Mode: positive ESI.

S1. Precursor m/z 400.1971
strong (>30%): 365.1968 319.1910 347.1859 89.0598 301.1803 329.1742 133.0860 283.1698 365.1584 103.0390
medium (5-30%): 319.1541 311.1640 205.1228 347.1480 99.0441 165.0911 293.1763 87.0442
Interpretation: C19H30NO8+; most likely C19H26O8 as [M+NH4]+. No structure assigned. Retention time: 6.0 min.

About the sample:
Source given for the study: environmental samples
Instrument: Q Exactive
Study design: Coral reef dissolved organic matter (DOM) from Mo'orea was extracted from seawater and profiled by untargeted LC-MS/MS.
Setting: coral reef, Mo'orea
Method: Q Exactive LC-MS/MS, PPL extract
Material: seawater DOM (PPL extract)
Study: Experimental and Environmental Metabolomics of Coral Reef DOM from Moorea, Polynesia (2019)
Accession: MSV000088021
